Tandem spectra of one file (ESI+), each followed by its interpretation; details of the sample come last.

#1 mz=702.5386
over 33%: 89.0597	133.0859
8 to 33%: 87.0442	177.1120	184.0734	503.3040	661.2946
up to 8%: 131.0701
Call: Ion C35H76NO12+, likely [M+NH4]+ of C35H72O12; structure open. Class: Organooxygen compounds. (p = 0.84). Observed at 12.9 min.
Chance of each structure for C35H72O12 [M+NH4]+: CCCCCCCCCCCCCOCCOCCOCCOCCOCCOCCOCCOCCOCCOCCOCCO: 46%; CC(C)CCCCCCCCCCOCCOCCOCCOCCOCCOCCOCCOCCOCCOCCOCCO: 4%; other: 50%
Peak assignments: 87.0442 = C4H7O2+; 89.0597 = C4H9O2+; 131.0701 = C6H11O3+; 133.0859 = C6H13O3+; 177.1120 = C8H17O4+; 184.0734 = C9H12O4+•; 503.3040 = C22H47O12+

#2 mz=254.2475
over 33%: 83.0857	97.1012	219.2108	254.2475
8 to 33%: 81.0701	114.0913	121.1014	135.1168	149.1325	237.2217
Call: Ion C16H32NO+, likely [M+H]+ of C16H31NO; structure open. Class: Fatty Acyls. (p = 0.73). Observed at 13.1 min.
Peak assignments: 81.0701 = C6H9+; 83.0857 = C6H11+; 97.1012 = C7H13+; 114.0913 = C6H12NO+; 121.1014 = C9H13+; 135.1168 = C10H15+; 219.2108 = C16H27+ (loss of H2O + NH3); 237.2217 = C16H29O+ (loss of NH3); 254.2475 = C16H32NO+ precursor

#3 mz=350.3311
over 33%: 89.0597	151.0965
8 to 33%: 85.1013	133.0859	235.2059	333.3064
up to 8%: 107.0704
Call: By mass alone: 133.0859 C6H13O3+, 107.0704 C4H11O3+, 89.0597 C4H9O2+, 85.1013 C6H13+. Observed at 12.9 min.

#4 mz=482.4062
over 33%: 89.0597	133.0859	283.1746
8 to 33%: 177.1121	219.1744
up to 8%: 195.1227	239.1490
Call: Ion C25H56NO7+, likely [M+NH4]+ of C25H52O7; structure open. (p = 0.89). Observed at 13.1 min.
Chance of each structure for C25H52O7 [M+NH4]+: CCCCCCCCCCCCCOCCOCCOCCOCCOCCOCCO: 27%; CCCCCCCCCCCC(C)OCCOCCOCCOCCOCCOCCO (in silico): 8%; other: 65%
Peak assignments: 195.1227 = C8H19O5+; 219.1744 = C15H23O+; 239.1490 = C10H23O6+; 283.1746 = C12H27O7+

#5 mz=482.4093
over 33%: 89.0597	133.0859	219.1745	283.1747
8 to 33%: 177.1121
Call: By mass alone: 133.0859 C6H13O3+, 89.0597 C4H9O2+. Observed at 13.0 min.

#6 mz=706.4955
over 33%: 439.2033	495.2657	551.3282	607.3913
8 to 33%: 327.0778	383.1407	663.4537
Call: Formula candidates: C44H69NO4P+ (score 0.10, explains 100%). Observed at 13.1 min.

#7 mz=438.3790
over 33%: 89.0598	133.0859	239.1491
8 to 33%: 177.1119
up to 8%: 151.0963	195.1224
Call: Ion C23H52NO6+, likely [M+NH4]+ of C23H48O6; structure open. Class: Organooxygen compounds. (p = 0.89). Observed at 13.2 min.
Chance of each structure for C23H48O6 [M+NH4]+: 2-[2-[2-[2-(2-tridecoxyethoxy)ethoxy]ethoxy]ethoxy]ethanol, CCCCCCCCCCCCCOCCOCCOCCOCCOCCO: 20%; CCCCCCCCCCCC(C)OCCOCCOCCOCCOCCO (in silico): 11%; other: 69%
Peak assignments: 151.0963 = C6H15O4+; 195.1224 = C8H19O5+; 239.1491 = C10H23O6+

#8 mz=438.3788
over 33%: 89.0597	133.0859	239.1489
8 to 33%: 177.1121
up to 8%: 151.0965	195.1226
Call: Ion C23H52NO6+, likely [M+NH4]+ of C23H48O6; structure open. Class: Organooxygen compounds. (p = 0.89). Observed at 13.0 min.
Chance of each structure for C23H48O6 [M+NH4]+: 2-[2-[2-[2-(2-tridecoxyethoxy)ethoxy]ethoxy]ethoxy]ethanol, CCCCCCCCCCCCCOCCOCCOCCOCCOCCO: 20%; CCCCCCCCCCCC(C)OCCOCCOCCOCCOCCO (in silico): 11%; other: 69%
Peak assignments: 151.0965 = C6H15O4+; 195.1226 = C8H19O5+; 239.1489 = C10H23O6+

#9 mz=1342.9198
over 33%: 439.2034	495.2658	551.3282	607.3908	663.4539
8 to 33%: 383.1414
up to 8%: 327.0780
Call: Composition C84H130NO8P2+; not identified further. This ion alone may not settle the call. Some main peaks are unassigned, so the spectrum may be mixed. Observed at 13.0 min.

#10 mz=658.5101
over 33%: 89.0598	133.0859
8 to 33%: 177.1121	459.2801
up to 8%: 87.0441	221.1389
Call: Ion C33H72NO11+, likely [M+NH4]+ of C33H68O11; structure open. Class: Organooxygen compounds. (p = 0.78). Observed at 12.8 min.
Chance of each structure for C33H68O11 [M+NH4]+: C13-Alcohol-10-ethoxylate, CCCCCCCCCCCCCOCCOCCOCCOCCOCCOCCOCCOCCOCCOCCO: 23%; CCCCCCCCCCCC(C)OCCOCCOCCOCCOCCOCCOCCOCCOCCOCCO: 20%; CC(C)CCCCCCCCCCOCCOCCOCCOCCOCCOCCOCCOCCOCCOCCO: 5%; other: 52%
Peak assignments: 87.0441 = C4H7O2+; 89.0598 = C4H9O2+; 133.0859 = C6H13O3+; 177.1121 = C8H17O4+; 221.1389 = C10H21O5+; 459.2801 = C20H43O11+

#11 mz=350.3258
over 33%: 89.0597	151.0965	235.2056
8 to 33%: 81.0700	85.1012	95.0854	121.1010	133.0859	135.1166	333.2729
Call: [M+NH4]+ of C19H40O4; a weak lead is 2-[2-(2-tridecoxyethoxy)ethoxy]ethanol, CCCCCCCCCCCCCOCCOCCOCCO or something close to it. (p = 0.52). Observed at 12.9 min.
Chance of each structure for C19H40O4 [M+NH4]+: 2-[2-(2-tridecoxyethoxy)ethoxy]ethanol, CCCCCCCCCCCCCOCCOCCOCCO: 26%; other: 74%
Peak assignments: 81.0700 = C6H9+; 85.1012 = C6H13+; 95.0854 = C7H11+; 121.1010 = C9H13+; 135.1166 = C10H15+; 151.0965 = C6H15O4+

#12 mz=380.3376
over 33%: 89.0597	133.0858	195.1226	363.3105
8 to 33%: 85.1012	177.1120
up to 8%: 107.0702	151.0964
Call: [M+NH4]+ of C20H42O5; probably 3,6,9,12-Tetraoxatetracosan-1-ol, CCCCCCCCCCCCOCCOCCOCCOCCO or a near isomer. (p = 0.83). Observed at 12.8 min.
Chance of each structure for C20H42O5 [M+NH4]+: 3,6,9,12-Tetraoxatetracosan-1-ol, CCCCCCCCCCCCOCCOCCOCCOCCO: 83%; 2-[2-[2-[2-(3-methylundecoxy)ethoxy]ethoxy]ethoxy]ethanol, CCCCCCCCC(C)CCOCCOCCOCCOCCO: 6%; other: 11%
Peak assignments: 85.1012 = C6H13+; 107.0702 = C4H11O3+; 151.0964 = C6H15O4+; 195.1226 = C8H19O5+; 363.3105 = C20H43O5+ (loss of NH3)

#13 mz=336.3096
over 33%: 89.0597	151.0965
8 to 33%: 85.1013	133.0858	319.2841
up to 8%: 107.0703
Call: [M+NH4]+ of C18H38O4; probably Triethylene Glycol Monododecyl Ether, CCCCCCCCCCCCOCCOCCOCCO or a near isomer. Class: Organooxygen compounds. (p = 0.72). Observed at 12.8 min.
Chance of each structure for C18H38O4 [M+NH4]+: Triethylene Glycol Monododecyl Ether, CCCCCCCCCCCCOCCOCCOCCO: 72%; 2-[2-[2-(10-methylundecoxy)ethoxy]ethoxy]ethanol, CC(C)CCCCCCCCCOCCOCCOCCO: 6%; 2-[2-[2-(3-methylundecoxy)ethoxy]ethoxy]ethanol, CCCCCCCCC(C)CCOCCOCCOCCO: 5%; 2-[2-[2-(9-methylundecoxy)ethoxy]ethoxy]ethanol, CCC(C)CCCCCCCCOCCOCCOCCO: 4%; 2-[2-[2-(5-methylundecoxy)ethoxy]ethoxy]ethanol, CCCCCCC(C)CCCCOCCOCCOCCO: 3%; other: 10%
Peak assignments: 85.1013 = C6H13+; 107.0703 = C4H11O3+; 151.0965 = C6H15O4+; 319.2841 = C18H39O4+ (loss of NH3)

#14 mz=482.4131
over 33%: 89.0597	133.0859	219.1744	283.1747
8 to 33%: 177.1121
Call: By mass alone: 133.0859 C6H13O3+, 89.0597 C4H9O2+. Observed at 13.0 min.

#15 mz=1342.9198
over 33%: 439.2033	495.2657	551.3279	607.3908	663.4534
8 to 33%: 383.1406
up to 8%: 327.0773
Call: Composition C84H130NO8P2+; not identified further. This ion alone may not settle the call. Some main peaks are unassigned, so the spectrum may be mixed. Observed at 13.1 min.

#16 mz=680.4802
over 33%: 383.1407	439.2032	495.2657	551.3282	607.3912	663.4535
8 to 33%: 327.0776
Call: Likely Tris(2,4-di-tert-butylphenyl)phosphate, CC(C)(C)c1ccc(OP(=O)(Oc2ccc(C(C)(C)C)cc2C(C)(C)C)Oc2ccc(C(C)(C)C)cc2C(C)(C)C)c(C(C)(C)C)c1 (C42H63O4P, [M+NH4]+). Class: Organic phosphoric acids and derivatives. (p = 0.84). Observed at 13.1 min.
Chance of each structure for C42H63O4P [M+NH4]+: Tris(2,4-di-tert-butylphenyl)phosphate, CC(C)(C)c1ccc(OP(=O)(Oc2ccc(C(C)(C)C)cc2C(C)(C)C)Oc2ccc(C(C)(C)C)cc2C(C)(C)C)c(C(C)(C)C)c1: 84%; other: 16%
Peak assignments: 327.0776 = C18H16O4P+; 383.1407 = C22H24O4P+; 439.2032 = C26H32O4P+; 495.2657 = C30H40O4P+; 551.3282 = C34H48O4P+; 607.3912 = C38H56O4P+ (loss of C4H11N); 663.4535 = C42H64O4P+ (loss of NH3)

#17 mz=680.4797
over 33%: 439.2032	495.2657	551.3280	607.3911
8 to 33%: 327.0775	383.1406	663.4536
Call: Likely Tris(2,4-di-tert-butylphenyl)phosphate, CC(C)(C)c1ccc(OP(=O)(Oc2ccc(C(C)(C)C)cc2C(C)(C)C)Oc2ccc(C(C)(C)C)cc2C(C)(C)C)c(C(C)(C)C)c1 (C42H63O4P, [M+NH4]+). (p = 0.84). Observed at 12.9 min.
Chance of each structure for C42H63O4P [M+NH4]+: Tris(2,4-di-tert-butylphenyl)phosphate, CC(C)(C)c1ccc(OP(=O)(Oc2ccc(C(C)(C)C)cc2C(C)(C)C)Oc2ccc(C(C)(C)C)cc2C(C)(C)C)c(C(C)(C)C)c1: 84%; other: 16%
Peak assignments: 327.0775 = C18H16O4P+; 383.1406 = C22H24O4P+; 439.2032 = C26H32O4P+; 495.2657 = C30H40O4P+; 551.3280 = C34H48O4P+; 607.3911 = C38H56O4P+ (loss of C4H11N); 663.4536 = C42H64O4P+ (loss of NH3)

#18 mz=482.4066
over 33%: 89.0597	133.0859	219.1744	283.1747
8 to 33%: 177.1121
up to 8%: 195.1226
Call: Ion C25H56NO7+, likely [M+NH4]+ of C25H52O7; structure open. Class: Organooxygen compounds. (p = 0.85). Observed at 13.0 min.
Chance of each structure for C25H52O7 [M+NH4]+: CCCCCCCCCCCCCOCCOCCOCCOCCOCCOCCO: 27%; CCCCCCCCCCCC(C)OCCOCCOCCOCCOCCOCCO (in silico): 8%; other: 65%
Peak assignments: 195.1226 = C8H19O5+; 219.1744 = C15H23O+; 283.1747 = C12H27O7+

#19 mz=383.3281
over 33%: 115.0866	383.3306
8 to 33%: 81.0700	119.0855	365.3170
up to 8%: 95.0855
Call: Formula candidates: C22H43N2O3+ (score 0.76, explains 100%). If right, neutral C22H42N2O3, [M+H]+. Under C22H43N2O3+: main product ions: 365.3170 C22H41N2O2+, 119.0855 C9H11+, 115.0866 C5H11N2O+, 95.0855 C7H11+, 81.0700 C6H9+. Observed at 12.9 min.

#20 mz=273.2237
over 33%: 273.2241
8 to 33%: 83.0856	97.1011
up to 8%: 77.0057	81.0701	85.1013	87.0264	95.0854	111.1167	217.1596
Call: Ion C16H33OS+, likely [M+H]+ of C16H32OS; structure open. (p = 0.90). Observed at 13.0 min.
Peak assignments: 77.0057 = C2H5OS+; 81.0701 = C6H9+; 83.0856 = C6H11+; 85.1013 = C6H13+; 87.0264 = C4H7S+; 95.0854 = C7H11+; 97.1011 = C7H13+; 111.1167 = C8H15+; 273.2241 = C16H33OS+ precursor

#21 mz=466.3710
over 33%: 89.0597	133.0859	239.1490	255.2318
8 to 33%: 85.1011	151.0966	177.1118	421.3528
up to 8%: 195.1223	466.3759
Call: [M+NH4]+ of C24H48O7; a weak lead is CCCCCCCCCCCCCC(=O)OCCOCCOCCOCCOCCO or something close to it. (p = 0.51). Observed at 13.1 min.
Chance of each structure for C24H48O7 [M+NH4]+: CCCCCCCCCCCCCC(=O)OCCOCCOCCOCCOCCO: 30%; other: 70%
Peak assignments: 85.1011 = C6H13+; 151.0966 = C6H15O4+; 195.1223 = C8H19O5+; 239.1490 = C10H23O6+; 255.2318 = C16H31O2+; 421.3528 = C23H49O6+ (loss of CH3NO); 466.3759 = C24H52NO7+ precursor

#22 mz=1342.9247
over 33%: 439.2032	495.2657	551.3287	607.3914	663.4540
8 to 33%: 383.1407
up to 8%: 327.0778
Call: Composition C84H130NO8P2+; not identified further. This ion alone may not settle the call. Some main peaks are unassigned, so the spectrum may be mixed. Observed at 13.0 min.

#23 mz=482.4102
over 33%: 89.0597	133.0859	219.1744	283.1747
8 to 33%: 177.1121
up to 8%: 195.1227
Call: By mass alone: 133.0859 C6H13O3+, 89.0597 C4H9O2+. Observed at 13.0 min.

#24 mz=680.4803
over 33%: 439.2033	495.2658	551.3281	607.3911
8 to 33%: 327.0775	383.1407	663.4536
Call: Likely Tris(2,4-di-tert-butylphenyl)phosphate, CC(C)(C)c1ccc(OP(=O)(Oc2ccc(C(C)(C)C)cc2C(C)(C)C)Oc2ccc(C(C)(C)C)cc2C(C)(C)C)c(C(C)(C)C)c1 (C42H63O4P, [M+NH4]+). Class: Organic phosphoric acids and derivatives. (p = 0.84). Observed at 13.0 min.
Chance of each structure for C42H63O4P [M+NH4]+: Tris(2,4-di-tert-butylphenyl)phosphate, CC(C)(C)c1ccc(OP(=O)(Oc2ccc(C(C)(C)C)cc2C(C)(C)C)Oc2ccc(C(C)(C)C)cc2C(C)(C)C)c(C(C)(C)C)c1: 84%; other: 16%
Peak assignments: 327.0775 = C18H16O4P+; 383.1407 = C22H24O4P+; 439.2033 = C26H32O4P+; 495.2658 = C30H40O4P+; 551.3281 = C34H48O4P+; 607.3911 = C38H56O4P+ (loss of C4H11N); 663.4536 = C42H64O4P+ (loss of NH3)

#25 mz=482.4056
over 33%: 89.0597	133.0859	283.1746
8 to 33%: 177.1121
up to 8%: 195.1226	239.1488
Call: Ion C25H56NO7+, likely [M+NH4]+ of C25H52O7; structure open. Class: Organooxygen compounds. (p = 0.89). Observed at 12.9 min.
Chance of each structure for C25H52O7 [M+NH4]+: CCCCCCCCCCCCCOCCOCCOCCOCCOCCOCCO: 27%; CCCCCCCCCCCC(C)OCCOCCOCCOCCOCCOCCO (in silico): 8%; other: 65%
Peak assignments: 195.1226 = C8H19O5+; 239.1488 = C10H23O6+; 283.1746 = C12H27O7+

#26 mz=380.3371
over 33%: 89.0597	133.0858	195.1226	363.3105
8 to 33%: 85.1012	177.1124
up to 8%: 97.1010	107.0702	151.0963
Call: [M+NH4]+ of C20H42O5; probably 3,6,9,12-Tetraoxatetracosan-1-ol, CCCCCCCCCCCCOCCOCCOCCOCCO or a near isomer. Class: Organooxygen compounds. (p = 0.83). Observed at 12.9 min.
Chance of each structure for C20H42O5 [M+NH4]+: 3,6,9,12-Tetraoxatetracosan-1-ol, CCCCCCCCCCCCOCCOCCOCCOCCO: 83%; 2-[2-[2-[2-(3-methylundecoxy)ethoxy]ethoxy]ethoxy]ethanol, CCCCCCCCC(C)CCOCCOCCOCCOCCO: 6%; other: 11%
Peak assignments: 85.1012 = C6H13+; 97.1010 = C7H13+; 107.0702 = C4H11O3+; 151.0963 = C6H15O4+; 195.1226 = C8H19O5+; 363.3105 = C20H43O5+ (loss of NH3)

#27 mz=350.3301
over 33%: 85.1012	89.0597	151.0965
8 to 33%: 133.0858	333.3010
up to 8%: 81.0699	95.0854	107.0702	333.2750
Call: By mass alone: 133.0858 C6H13O3+, 107.0702 C4H11O3+, 89.0597 C4H9O2+, 85.1012 C6H13+. Observed at 12.7 min.

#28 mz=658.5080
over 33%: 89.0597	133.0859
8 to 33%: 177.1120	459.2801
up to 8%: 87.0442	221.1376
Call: Ion C33H72NO11+, likely [M+NH4]+ of C33H68O11; structure open. Class: Organooxygen compounds. (p = 0.78). Observed at 12.8 min.
Chance of each structure for C33H68O11 [M+NH4]+: C13-Alcohol-10-ethoxylate, CCCCCCCCCCCCCOCCOCCOCCOCCOCCOCCOCCOCCOCCOCCO: 23%; CCCCCCCCCCCC(C)OCCOCCOCCOCCOCCOCCOCCOCCOCCOCCO: 20%; CC(C)CCCCCCCCCCOCCOCCOCCOCCOCCOCCOCCOCCOCCOCCO: 5%; other: 52%
Peak assignments: 87.0442 = C4H7O2+; 89.0597 = C4H9O2+; 133.0859 = C6H13O3+; 177.1120 = C8H17O4+; 221.1376 = C10H21O5+; 459.2801 = C20H43O11+

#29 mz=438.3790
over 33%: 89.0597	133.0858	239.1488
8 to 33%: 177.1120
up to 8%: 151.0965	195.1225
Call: Ion C23H52NO6+, likely [M+NH4]+ of C23H48O6; structure open. Class: Organooxygen compounds. (p = 0.89). Observed at 13.1 min.
Chance of each structure for C23H48O6 [M+NH4]+: 2-[2-[2-[2-(2-tridecoxyethoxy)ethoxy]ethoxy]ethoxy]ethanol, CCCCCCCCCCCCCOCCOCCOCCOCCOCCO: 20%; CCCCCCCCCCCC(C)OCCOCCOCCOCCOCCO (in silico): 11%; other: 69%
Peak assignments: 151.0965 = C6H15O4+; 195.1225 = C8H19O5+; 239.1488 = C10H23O6+

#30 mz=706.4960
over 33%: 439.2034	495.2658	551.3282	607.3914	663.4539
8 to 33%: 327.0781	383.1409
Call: Formula candidates: C44H69NO4P+ (score 0.10, explains 100%). Observed at 13.0 min.

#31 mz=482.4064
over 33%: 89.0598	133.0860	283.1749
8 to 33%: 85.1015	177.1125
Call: Ion C25H56NO7+, likely [M+NH4]+ of C25H52O7; structure open. Class: Organooxygen compounds. (p = 0.88). Observed at 13.2 min.
Chance of each structure for C25H52O7 [M+NH4]+: CCCCCCCCCCCCCOCCOCCOCCOCCOCCOCCO: 27%; CCCCCCCCCCCC(C)OCCOCCOCCOCCOCCOCCO (in silico): 8%; other: 65%
Peak assignments: 85.1015 = C6H13+; 283.1749 = C12H27O7+

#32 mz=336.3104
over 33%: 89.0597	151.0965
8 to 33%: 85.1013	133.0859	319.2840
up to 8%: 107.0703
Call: [M+NH4]+ of C18H38O4; probably Triethylene Glycol Monododecyl Ether, CCCCCCCCCCCCOCCOCCOCCO or a near isomer. Class: Organooxygen compounds. (p = 0.72). Observed at 12.9 min.
Chance of each structure for C18H38O4 [M+NH4]+: Triethylene Glycol Monododecyl Ether, CCCCCCCCCCCCOCCOCCOCCO: 72%; 2-[2-[2-(10-methylundecoxy)ethoxy]ethoxy]ethanol, CC(C)CCCCCCCCCOCCOCCOCCO: 6%; 2-[2-[2-(3-methylundecoxy)ethoxy]ethoxy]ethanol, CCCCCCCCC(C)CCOCCOCCOCCO: 5%; 2-[2-[2-(9-methylundecoxy)ethoxy]ethoxy]ethanol, CCC(C)CCCCCCCCOCCOCCOCCO: 4%; 2-[2-[2-(5-methylundecoxy)ethoxy]ethoxy]ethanol, CCCCCCC(C)CCCCOCCOCCOCCO: 3%; other: 10%
Peak assignments: 85.1013 = C6H13+; 107.0703 = C4H11O3+; 151.0965 = C6H15O4+; 319.2840 = C18H39O4+ (loss of NH3)

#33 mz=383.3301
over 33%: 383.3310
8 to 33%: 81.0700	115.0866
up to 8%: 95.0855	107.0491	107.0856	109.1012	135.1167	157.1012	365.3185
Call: Composition C27H43O+; not identified further. (p = 0.98). Observed at 13.0 min.
Chance of each structure for C27H42O [M+H]+: 3,5-cholestadien-7-one, CC(C)CCCC(C)C1CCC2C3C(=O)C=C4C=CCCC4(C)C3CCC12C: 28%; CC(C)CCCC(C)C1CCC2C3=CC=C4CC(=O)CCC4(C)C3CCC21C: 20%; CC(C)CCCC(C)C1CCC2C3C(C=O)=C4C=CCCC4(C)C3CCC12C: 4%; other: 48%
Peak assignments: 81.0700 = C6H9+; 95.0855 = C7H11+; 107.0491 = C7H7O+; 107.0856 = C8H11+; 109.1012 = C8H13+; 135.1167 = C10H15+; 157.1012 = C12H13+; 365.3185 = C27H41+ (loss of H2O); 383.3310 = C27H43O+ precursor

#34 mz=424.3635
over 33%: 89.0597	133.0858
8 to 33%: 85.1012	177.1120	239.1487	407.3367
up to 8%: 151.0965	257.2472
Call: [M+NH4]+ of C22H46O6; probably Laureth-5, CCCCCCCCCCCCOCCOCCOCCOCCOCCO or a near isomer. Class: Organooxygen compounds. (p = 0.82). Observed at 12.7 min.
Chance of each structure for C22H46O6 [M+NH4]+: Laureth-5, CCCCCCCCCCCCOCCOCCOCCOCCOCCO: 82%; other: 18%
Peak assignments: 85.1012 = C6H13+; 151.0965 = C6H15O4+; 239.1487 = C10H23O6+; 407.3367 = C22H47O6+ (loss of NH3)
